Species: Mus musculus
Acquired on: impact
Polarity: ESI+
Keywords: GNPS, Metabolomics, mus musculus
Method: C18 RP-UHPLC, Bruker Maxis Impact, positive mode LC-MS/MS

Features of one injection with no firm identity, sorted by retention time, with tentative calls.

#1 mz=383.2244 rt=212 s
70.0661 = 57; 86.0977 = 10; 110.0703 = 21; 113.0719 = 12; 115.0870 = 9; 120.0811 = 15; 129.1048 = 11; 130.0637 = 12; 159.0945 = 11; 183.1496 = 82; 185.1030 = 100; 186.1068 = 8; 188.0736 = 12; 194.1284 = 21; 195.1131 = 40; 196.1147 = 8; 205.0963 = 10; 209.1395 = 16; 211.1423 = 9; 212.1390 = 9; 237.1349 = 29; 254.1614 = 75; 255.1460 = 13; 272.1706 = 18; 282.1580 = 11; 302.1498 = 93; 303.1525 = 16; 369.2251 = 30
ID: Small ions: 115.0870 C5H11N2O+. Formula: undetermined. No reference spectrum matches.

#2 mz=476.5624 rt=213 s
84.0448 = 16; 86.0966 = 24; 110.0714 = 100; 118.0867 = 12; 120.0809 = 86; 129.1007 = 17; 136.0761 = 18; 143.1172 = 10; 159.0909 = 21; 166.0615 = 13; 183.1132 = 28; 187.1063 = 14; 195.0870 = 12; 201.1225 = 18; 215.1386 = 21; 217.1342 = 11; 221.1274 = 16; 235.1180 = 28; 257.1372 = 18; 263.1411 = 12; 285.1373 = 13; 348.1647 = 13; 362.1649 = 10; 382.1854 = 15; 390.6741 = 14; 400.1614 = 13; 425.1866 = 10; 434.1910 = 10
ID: Small ions: 159.0909 C10H11N2+, 136.0761 C8H10NO+, 118.0867 C5H12NO2+, 110.0714 C5H8N3+, 86.0966 C5H12N+, 84.0448 C4H6NO+. Possible markers: 159.0909 (tryptophan immonium), 136.0761 (tyrosine immonium), 110.0714 (histidine immonium). Formula: undetermined. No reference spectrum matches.

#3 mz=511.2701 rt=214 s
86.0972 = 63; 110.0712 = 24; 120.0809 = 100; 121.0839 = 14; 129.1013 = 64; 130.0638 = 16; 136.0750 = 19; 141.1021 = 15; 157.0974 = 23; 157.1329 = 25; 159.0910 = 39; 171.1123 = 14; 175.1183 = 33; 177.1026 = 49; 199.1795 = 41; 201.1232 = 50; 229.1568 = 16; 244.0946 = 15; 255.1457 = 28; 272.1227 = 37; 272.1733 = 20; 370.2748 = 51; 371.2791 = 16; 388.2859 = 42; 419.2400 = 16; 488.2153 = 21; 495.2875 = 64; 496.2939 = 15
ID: Small ions: 159.0910 C10H11N2+, 157.0974 C7H13N2O2+, 141.1021 C7H13N2O+, 110.0712 C5H8N3+. Possible markers: 159.0910 (tryptophan immonium), 110.0712 (histidine immonium). Formula: undetermined. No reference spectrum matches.

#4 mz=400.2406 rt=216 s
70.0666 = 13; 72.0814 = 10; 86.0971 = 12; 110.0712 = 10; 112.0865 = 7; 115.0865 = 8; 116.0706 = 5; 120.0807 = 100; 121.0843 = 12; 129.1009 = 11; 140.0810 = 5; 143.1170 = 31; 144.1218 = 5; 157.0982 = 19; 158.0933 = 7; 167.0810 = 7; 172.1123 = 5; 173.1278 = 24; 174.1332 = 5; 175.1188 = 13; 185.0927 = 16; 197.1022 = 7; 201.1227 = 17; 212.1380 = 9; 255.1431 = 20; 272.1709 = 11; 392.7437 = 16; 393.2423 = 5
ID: Small ions: 172.1123 C12H14N+, 115.0865 C5H11N2O+, 112.0865 C5H10N3+, 110.0712 C5H8N3+, 72.0814 C4H10N+. Formula: undetermined. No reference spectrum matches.

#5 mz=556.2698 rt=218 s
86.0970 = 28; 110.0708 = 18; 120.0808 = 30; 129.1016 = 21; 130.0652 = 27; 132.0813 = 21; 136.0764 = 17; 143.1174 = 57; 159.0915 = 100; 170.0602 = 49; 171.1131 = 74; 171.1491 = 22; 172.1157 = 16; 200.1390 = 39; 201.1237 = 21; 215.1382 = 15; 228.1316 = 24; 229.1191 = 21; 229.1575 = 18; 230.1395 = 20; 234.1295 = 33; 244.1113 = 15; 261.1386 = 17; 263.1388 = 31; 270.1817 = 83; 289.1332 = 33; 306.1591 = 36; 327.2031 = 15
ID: Small ions: 171.1491 C9H19N2O+, 171.1131 C8H15N2O2+, 159.0915 C10H11N2+, 132.0813 C9H10N+, 130.0652 C9H8N+, 110.0708 C5H8N3+, 86.0970 C5H12N+. Possible markers: 159.0915 (tryptophan immonium), 130.0652 (indole methylene), 110.0708 (histidine immonium). Formula: undetermined. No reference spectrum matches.

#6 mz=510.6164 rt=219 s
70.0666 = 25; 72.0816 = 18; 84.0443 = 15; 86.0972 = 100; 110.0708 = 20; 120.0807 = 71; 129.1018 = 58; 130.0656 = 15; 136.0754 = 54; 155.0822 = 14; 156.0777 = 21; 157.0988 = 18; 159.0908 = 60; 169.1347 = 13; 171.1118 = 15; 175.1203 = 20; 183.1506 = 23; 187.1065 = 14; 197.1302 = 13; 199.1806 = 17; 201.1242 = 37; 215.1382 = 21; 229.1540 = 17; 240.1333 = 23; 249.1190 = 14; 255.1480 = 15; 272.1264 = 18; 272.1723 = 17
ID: Small ions: 136.0754 C8H10NO+, 130.0656 C9H8N+, 110.0708 C5H8N3+, 84.0443 C4H6NO+. Possible markers: 136.0754 (tyrosine immonium), 130.0656 (indole methylene), 110.0708 (histidine immonium). Formula: undetermined. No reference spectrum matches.

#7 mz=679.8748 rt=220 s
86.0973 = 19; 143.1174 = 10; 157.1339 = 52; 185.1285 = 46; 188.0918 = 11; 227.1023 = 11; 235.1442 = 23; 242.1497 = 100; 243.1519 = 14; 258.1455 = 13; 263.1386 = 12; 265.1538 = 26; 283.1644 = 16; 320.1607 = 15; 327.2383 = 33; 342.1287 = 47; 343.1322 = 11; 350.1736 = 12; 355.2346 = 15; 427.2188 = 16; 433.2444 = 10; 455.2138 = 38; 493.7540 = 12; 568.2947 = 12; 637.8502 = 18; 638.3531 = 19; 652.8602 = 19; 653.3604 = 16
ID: Small ions: 157.1339 C8H17N2O+. Formula: undetermined. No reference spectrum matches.

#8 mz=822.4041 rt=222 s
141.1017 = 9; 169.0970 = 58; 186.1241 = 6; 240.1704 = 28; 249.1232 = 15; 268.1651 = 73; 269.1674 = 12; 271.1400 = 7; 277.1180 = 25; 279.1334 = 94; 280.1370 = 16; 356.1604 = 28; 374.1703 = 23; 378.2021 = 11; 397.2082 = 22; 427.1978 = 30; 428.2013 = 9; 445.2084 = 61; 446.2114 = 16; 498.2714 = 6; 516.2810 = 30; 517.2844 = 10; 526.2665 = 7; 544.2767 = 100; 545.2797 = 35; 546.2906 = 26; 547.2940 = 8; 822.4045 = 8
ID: Likely formula C41H55N7O11 ([M+H]+, ion C41H56N7O11+). Likely class: Carboxylic acids and derivatives. (p = 0.86).
Peak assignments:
  822.4045 C41H56N7O11+ precursor
  374.1703 C19H24N3O5+
  279.1334 C14H19N2O4+
  277.1180 C14H17N2O4+
  271.1400 C11H19N4O4+
  268.1651 C13H22N3O3+
  249.1232 C13H17N2O3+
  240.1704 C12H22N3O2+
  186.1241 C8H16N3O2+
  169.0970 C8H13N2O2+
  141.1017 C7H13N2O+

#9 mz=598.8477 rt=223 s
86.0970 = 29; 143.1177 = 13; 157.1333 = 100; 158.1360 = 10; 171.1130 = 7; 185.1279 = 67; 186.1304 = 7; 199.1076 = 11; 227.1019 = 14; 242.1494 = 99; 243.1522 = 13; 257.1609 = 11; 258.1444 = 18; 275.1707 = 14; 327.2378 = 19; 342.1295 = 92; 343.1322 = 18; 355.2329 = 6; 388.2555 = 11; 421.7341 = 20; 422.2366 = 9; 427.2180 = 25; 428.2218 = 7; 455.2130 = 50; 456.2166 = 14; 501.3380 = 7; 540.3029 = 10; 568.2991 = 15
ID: Small ions: 171.1130 C8H15N2O2+, 157.1333 C8H17N2O+, 143.1177 C7H15N2O+, 86.0970 C5H12N+. Possible markers: 86.0970 (leucine or isoleucine immonium). Formula: undetermined. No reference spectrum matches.

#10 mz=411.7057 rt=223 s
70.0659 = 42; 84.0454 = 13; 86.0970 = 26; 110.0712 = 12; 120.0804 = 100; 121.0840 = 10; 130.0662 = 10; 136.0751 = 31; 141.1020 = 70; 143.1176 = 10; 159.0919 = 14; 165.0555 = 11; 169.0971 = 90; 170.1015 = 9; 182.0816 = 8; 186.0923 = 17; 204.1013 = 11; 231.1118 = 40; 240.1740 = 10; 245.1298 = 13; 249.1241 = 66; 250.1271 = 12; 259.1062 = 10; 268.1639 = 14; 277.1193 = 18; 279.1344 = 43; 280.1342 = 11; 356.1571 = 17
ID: Small ions: 169.0971 C8H13N2O2+, 159.0919 C10H11N2+, 143.1176 C7H15N2O+, 141.1020 C7H13N2O+, 110.0712 C5H8N3+, 86.0970 C5H12N+. Possible markers: 86.0970 (leucine or isoleucine immonium). Formula: undetermined. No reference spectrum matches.

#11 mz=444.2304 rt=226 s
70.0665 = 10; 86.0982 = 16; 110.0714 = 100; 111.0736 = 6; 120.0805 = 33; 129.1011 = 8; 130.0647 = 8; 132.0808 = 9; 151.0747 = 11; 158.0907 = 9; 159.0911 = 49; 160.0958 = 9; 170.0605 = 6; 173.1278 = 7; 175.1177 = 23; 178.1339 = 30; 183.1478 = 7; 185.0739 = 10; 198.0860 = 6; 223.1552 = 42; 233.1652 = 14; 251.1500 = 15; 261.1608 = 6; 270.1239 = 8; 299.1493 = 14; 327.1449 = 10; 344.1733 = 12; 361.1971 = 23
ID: Small ions: 159.0911 C10H11N2+, 132.0808 C9H10N+, 130.0647 C9H8N+, 110.0714 C5H8N3+. Possible markers: 159.0911 (tryptophan immonium), 110.0714 (histidine immonium). Formula: undetermined. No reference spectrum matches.

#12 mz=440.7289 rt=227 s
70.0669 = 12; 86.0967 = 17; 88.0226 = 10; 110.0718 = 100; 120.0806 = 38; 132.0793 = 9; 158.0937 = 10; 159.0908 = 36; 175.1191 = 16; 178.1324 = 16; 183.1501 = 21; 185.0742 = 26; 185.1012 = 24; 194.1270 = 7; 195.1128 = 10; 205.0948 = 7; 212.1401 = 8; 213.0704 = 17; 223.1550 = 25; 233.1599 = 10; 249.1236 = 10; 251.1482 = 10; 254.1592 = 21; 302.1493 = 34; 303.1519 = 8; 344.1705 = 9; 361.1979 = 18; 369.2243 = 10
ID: Small ions: 86.0967 C5H12N+. Possible markers: 86.0967 (leucine or isoleucine immonium). Formula: undetermined. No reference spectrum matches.

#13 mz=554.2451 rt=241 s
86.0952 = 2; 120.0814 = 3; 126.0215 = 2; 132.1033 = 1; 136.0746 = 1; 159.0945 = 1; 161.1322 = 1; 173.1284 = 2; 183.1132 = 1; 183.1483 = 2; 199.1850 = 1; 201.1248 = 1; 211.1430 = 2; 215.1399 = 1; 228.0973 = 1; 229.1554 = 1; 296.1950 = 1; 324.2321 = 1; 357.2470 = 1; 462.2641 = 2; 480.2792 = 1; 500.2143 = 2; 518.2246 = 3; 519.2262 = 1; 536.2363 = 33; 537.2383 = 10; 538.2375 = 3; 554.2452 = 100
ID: Precursor loses 2 H2O to 518.2246. Small ions: 173.1284 C8H17N2O2+. Formula: undetermined. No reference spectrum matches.

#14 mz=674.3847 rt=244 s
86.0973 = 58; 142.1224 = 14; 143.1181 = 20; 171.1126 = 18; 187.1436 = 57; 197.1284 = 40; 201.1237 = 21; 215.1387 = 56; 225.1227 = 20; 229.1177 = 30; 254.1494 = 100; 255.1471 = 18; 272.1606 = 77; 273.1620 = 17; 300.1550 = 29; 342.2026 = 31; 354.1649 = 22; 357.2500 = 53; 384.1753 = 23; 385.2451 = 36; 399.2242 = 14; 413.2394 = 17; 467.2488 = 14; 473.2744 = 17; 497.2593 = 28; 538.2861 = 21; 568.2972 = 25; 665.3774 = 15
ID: Small ions: 171.1126 C8H15N2O2+, 143.1181 C7H15N2O+, 142.1224 C8H16NO+. Formula: undetermined. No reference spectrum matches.

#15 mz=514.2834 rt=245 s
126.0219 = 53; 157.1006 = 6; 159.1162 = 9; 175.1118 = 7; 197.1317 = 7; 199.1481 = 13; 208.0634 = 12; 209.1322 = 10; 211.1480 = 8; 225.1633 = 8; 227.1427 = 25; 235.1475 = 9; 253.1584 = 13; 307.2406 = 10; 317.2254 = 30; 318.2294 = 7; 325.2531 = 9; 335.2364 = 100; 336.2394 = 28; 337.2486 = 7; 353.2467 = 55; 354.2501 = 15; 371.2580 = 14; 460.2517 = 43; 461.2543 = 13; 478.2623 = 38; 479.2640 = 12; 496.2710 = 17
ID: Likely 7-oxo-taurodeoxycholate, CC(CCC(=O)NCCS(=O)(=O)O)C1CCC2C3C(=O)CC4CC(O)CCC4(C)C3CC(O)C12C (C26H43NO7S, [M+H]+). Likely class: Steroids and steroid derivatives. (p = 0.70).
Chance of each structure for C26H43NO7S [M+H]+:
  7-oxo-taurodeoxycholate, CC(CCC(=O)NCCS(=O)(=O)O)C1CCC2C3C(=O)CC4CC(O)CCC4(C)C3CC(O)C12C (0.70)
  something else (0.30)
Peak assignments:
  496.2710 C26H42NO6S+
  478.2623 C26H40NO5S+
  460.2517 C26H38NO4S+
  371.2580 C24H35O3+
  353.2467 C24H33O2+
  335.2364 C24H31O+
  325.2531 C23H33O+
  317.2254 C24H29+
  307.2406 C23H31+
  253.1584 C18H21O+
  235.1475 C18H19+
  227.1427 C16H19O+
  225.1633 C17H21+
  211.1480 C16H19+
  209.1322 C16H17+
  208.0634 C7H14NO4S+ (piece *C(C)CCC(=O)NCCS(=O)(=O)O)
  199.1481 C15H19+
  197.1317 C15H17+
  175.1118 C12H15O+
  159.1162 C12H15+
  157.1006 C12H13+
  126.0219 C2H8NO3S+
